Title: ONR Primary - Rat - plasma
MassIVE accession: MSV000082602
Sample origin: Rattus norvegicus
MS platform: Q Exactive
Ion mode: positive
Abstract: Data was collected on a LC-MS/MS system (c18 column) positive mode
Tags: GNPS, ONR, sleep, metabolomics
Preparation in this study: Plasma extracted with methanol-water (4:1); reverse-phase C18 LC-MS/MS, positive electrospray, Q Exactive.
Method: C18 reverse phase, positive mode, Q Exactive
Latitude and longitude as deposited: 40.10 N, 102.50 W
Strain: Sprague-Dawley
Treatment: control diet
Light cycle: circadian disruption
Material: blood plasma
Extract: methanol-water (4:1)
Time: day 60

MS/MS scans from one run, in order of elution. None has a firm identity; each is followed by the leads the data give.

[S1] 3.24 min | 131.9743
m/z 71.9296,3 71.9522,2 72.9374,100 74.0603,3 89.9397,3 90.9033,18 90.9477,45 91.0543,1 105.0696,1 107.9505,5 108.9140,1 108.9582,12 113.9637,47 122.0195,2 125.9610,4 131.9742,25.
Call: Reads as inorganic or metal-containing ion. (p = 0.80)

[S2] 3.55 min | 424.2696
m/z 55.0544,6 [C4H7+] 56.9513,5 57.0017,5 79.9735,7 224.9182,7 260.2009,78 [C17H26NO+] 424.2692,100 [precursor].
Call: Best ion formula, uncertain: C23H38NO6+. This scan alone may not settle the call. (p = 0.87)

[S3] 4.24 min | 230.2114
m/z 58.0655,87 [C3H8N+] 69.8934,7 80.0444,6 84.9597,7 89.0335,6 100.8871,6 118.0863,100 [C5H12NO2+] 136.9937,6 184.9286,8 192.9101,12 210.9220,8 230.2121,34 [precursor].
Call: Likely formula C13H27NO2 ([M+H]+, ion C13H28NO2+). Likely class: Carboxylic acids and derivatives. (p = 0.84)

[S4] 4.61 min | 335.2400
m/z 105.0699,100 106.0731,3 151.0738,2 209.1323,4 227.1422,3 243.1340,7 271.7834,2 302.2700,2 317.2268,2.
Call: Candidate ion formulas, none certain: C21H35OS+ (42% of fragment height). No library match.

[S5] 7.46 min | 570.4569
m/z 57.0704,19 [C4H9+] 71.0858,23 [C5H11+] 73.0652,4 [C4H9O+] 85.1012,10 [C6H13+] 89.0598,100 [C4H9O2+] 112.1070,4 133.0859,48 [C6H13O3+] 163.0546,5 177.1119,23 [C8H17O4+] 199.2018,5 379.1979,5.
Call: Tentatively CCCCCCCCCCCCCOCCOCCOCCOCCOCCOCCOCCOCCO or a related isomer (C29H60O9, [M+NH4]+). Likely class: Organooxygen compounds. (p = 0.54).
Structure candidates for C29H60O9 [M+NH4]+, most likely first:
CCCCCCCCCCCCCOCCOCCOCCOCCOCCOCCOCCOCCO (0.54)
CC(C)CCCCCCCCCCOCCOCCOCCOCCOCCOCCOCCOCCO (0.05)
CCCCCCCCCCCC(C)OCCOCCOCCOCCOCCOCCOCCOCCO (0.04)
none of these (0.37)

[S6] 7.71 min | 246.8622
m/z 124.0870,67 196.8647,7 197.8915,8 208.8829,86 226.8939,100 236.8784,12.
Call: Reads as inorganic or metal-containing ion. (p = 0.80)

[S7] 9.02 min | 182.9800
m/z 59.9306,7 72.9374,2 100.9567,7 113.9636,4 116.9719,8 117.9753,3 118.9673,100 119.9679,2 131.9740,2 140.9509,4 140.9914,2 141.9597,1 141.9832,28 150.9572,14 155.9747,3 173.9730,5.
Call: Reads as inorganic or metal-containing ion. (p = 0.80)

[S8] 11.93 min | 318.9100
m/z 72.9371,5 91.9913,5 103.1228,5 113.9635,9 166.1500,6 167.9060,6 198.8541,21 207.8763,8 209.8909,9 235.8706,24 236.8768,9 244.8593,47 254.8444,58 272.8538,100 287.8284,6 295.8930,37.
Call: Reads as inorganic or metal-containing ion. (p = 0.80)

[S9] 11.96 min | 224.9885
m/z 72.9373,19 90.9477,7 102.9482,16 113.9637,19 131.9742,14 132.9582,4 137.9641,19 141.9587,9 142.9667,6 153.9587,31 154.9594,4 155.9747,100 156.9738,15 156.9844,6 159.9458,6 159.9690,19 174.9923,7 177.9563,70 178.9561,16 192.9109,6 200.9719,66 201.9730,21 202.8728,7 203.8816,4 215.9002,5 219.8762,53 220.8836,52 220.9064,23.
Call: Reads as inorganic or metal-containing ion. (p = 0.80)
